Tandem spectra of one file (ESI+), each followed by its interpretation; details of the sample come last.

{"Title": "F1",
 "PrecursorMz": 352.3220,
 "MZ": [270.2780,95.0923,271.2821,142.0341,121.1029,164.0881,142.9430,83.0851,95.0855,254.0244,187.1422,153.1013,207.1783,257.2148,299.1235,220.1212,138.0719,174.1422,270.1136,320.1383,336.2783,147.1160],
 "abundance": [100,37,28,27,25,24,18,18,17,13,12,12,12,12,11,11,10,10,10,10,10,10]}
Best ion formula, uncertain: C22H42NO2+. Retention 9.5 min.

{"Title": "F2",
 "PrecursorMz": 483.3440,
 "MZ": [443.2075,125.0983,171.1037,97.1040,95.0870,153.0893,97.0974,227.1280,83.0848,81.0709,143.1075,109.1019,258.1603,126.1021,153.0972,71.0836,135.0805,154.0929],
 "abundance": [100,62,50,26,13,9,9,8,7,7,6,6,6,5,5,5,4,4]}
Best ion formula, uncertain: C26H47N2O6+. This spectrum alone may not be enough to confirm it. Much of the strong signal is not assigned to this ion. Retention 10.1 min.

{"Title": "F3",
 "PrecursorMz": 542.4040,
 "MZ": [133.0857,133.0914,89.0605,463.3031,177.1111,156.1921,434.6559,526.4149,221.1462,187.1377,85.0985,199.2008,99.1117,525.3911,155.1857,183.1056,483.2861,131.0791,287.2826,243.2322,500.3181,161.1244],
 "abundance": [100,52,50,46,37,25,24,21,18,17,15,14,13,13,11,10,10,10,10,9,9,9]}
Best ion formula, uncertain: C30H56NO7+. Retention 10.1 min.

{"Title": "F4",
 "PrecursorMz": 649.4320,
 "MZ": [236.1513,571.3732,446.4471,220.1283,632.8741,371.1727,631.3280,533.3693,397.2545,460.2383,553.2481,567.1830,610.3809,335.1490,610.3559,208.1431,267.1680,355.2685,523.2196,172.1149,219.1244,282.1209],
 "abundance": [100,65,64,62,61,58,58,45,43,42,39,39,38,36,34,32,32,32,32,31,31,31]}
Best ion formula, uncertain: C35H62NaO9+. This ion alone may not settle the call. Retention 10.2 min.

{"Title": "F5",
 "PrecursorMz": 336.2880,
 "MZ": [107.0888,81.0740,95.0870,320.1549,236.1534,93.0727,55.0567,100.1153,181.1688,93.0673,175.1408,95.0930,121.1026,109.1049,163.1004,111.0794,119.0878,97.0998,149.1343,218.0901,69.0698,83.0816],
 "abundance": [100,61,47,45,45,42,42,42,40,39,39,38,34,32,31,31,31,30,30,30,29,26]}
Best ion formula, uncertain: C21H38NO2+. A better scan would help confirm this. Retention 10.3 min.

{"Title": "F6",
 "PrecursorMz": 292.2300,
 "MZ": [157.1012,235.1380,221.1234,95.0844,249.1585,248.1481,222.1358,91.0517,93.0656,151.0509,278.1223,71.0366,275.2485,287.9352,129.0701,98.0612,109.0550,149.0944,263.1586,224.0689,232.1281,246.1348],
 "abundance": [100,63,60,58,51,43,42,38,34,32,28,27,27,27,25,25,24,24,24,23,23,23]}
Best ion formula, uncertain: C18H30NO2+. A better scan would help confirm this. Retention 10.4 min.

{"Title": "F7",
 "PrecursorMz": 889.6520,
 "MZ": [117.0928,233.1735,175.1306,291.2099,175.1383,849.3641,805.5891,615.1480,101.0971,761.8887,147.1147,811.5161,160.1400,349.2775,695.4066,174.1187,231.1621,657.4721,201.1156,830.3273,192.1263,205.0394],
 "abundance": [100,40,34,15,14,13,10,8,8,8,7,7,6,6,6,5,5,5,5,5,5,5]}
Best ion formula, uncertain: C45H93O16+. A better scan would help confirm this. Much of the strong signal is not assigned to this ion. Retention 10.8 min.

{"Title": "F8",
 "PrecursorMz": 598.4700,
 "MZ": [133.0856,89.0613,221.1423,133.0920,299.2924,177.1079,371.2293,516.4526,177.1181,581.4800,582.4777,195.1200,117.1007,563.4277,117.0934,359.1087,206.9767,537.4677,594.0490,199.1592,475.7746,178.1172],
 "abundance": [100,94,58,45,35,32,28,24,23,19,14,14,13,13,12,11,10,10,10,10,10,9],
 "ann": ["","","","","C19H39O2+","","","","","","","","","C34H59O6+","","","","","","","",""]}
Best ion formula, uncertain: C34H64NO7+. Confidence 0.57. Retention 12.0 min.

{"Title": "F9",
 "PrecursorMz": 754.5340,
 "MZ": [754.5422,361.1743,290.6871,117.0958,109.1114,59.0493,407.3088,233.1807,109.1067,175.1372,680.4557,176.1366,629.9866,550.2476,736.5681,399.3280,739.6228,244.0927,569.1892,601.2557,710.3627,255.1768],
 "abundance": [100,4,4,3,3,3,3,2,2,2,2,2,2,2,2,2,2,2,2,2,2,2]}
Best ion formula, uncertain: C42H77NO8P+. A better scan would help confirm this. Retention 12.6 min.

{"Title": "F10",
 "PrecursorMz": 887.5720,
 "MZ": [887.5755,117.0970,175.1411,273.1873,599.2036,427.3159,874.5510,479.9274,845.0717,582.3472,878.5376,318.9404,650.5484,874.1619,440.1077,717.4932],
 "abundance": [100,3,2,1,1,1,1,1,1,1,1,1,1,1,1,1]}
Best ion formula, uncertain: C45H84NaO15+. This ion alone may not settle the call. Retention 13.2 min.

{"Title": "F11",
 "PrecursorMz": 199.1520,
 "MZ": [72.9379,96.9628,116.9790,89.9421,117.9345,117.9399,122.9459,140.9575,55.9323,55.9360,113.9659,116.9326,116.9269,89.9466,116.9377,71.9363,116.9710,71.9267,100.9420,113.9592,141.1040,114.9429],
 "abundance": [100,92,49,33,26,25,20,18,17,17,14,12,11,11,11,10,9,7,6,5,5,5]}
Reads as inorganic or metal-containing ion. Confidence 0.80. Retention 16.7 min.

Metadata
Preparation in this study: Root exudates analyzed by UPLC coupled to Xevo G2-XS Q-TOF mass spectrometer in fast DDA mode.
Run type: pooled QC
Study: CoverCrop RootExudates LCMS/MS DDA
